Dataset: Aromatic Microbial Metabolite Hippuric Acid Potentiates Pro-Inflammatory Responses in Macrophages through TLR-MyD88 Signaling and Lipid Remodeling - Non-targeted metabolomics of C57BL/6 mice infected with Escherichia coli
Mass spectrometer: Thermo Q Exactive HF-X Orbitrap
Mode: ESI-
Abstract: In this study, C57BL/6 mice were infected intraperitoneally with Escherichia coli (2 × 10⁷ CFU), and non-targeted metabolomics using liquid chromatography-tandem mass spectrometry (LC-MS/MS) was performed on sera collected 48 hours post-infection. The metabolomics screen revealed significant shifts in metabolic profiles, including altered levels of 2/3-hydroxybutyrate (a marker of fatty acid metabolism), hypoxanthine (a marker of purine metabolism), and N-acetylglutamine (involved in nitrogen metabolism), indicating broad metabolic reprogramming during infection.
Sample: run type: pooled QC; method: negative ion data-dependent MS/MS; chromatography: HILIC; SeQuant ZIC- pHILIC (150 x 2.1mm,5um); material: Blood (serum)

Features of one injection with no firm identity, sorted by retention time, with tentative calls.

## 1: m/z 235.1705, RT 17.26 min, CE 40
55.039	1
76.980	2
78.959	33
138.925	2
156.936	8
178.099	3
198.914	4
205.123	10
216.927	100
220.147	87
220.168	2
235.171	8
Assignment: Composition C15H23O2-; not identified further. The spectrum may be mixed.

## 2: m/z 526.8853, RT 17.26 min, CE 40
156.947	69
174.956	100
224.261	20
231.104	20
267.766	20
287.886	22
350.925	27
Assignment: Likely inorganic or metal-containing ion. Confidence 0.80.

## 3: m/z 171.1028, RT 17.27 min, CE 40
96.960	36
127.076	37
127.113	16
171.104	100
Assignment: Ion formula probably C9H15O3-. Confidence 0.90. The spectrum may be mixed.
Peaks: m/z 171.104 C9H15O3- precursor; m/z 127.113 C8H15O- loss of CO2; m/z 127.076 C7H11O2- loss of C2H4O

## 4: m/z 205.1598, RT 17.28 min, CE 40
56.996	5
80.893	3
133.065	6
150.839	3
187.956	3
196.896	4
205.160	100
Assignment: Ion formula probably C14H21O-.

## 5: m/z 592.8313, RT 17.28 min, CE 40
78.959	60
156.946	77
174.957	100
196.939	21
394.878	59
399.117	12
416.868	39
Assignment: Likely inorganic or metal-containing ion. Confidence 0.80.

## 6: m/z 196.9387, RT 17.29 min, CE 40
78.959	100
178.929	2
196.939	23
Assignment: Likely inorganic or metal-containing ion. Confidence 0.80.

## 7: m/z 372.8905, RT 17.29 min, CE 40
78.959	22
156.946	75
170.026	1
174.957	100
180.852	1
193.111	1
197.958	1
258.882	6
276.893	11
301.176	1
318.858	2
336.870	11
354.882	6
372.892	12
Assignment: Likely inorganic or metal-containing ion. Confidence 0.80. The spectrum may be mixed.

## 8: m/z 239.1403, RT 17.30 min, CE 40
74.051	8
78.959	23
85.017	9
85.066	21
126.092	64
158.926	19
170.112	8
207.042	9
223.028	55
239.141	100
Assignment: Ion formula probably C12H19N2O3-.

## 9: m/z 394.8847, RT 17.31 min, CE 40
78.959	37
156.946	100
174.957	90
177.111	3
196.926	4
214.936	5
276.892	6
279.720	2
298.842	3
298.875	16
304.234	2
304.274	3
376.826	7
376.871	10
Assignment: Likely inorganic or metal-containing ion. Confidence 0.80.

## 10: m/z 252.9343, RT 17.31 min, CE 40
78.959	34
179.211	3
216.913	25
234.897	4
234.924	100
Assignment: Likely inorganic or metal-containing ion. Confidence 0.80.

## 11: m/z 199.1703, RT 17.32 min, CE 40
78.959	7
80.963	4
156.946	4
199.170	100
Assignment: Composition C12H23O2-; not identified further.

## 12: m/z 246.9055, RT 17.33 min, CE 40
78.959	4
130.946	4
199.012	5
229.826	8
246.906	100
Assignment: Likely inorganic or metal-containing ion. Confidence 0.65.

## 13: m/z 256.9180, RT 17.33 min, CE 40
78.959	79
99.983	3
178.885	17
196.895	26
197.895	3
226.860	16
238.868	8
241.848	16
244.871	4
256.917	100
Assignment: Likely inorganic or metal-containing ion. Confidence 0.80. The spectrum may be mixed.

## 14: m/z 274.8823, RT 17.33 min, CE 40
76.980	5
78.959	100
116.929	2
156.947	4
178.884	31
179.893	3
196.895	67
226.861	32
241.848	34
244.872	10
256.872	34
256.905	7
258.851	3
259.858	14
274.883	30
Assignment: Likely inorganic or metal-containing ion. Confidence 0.80.

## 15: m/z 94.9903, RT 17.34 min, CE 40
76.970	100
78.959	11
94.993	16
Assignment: Ion formula probably CH4O3P-. Some main peaks are unassigned, so the spectrum may be mixed. The spectrum may be mixed.
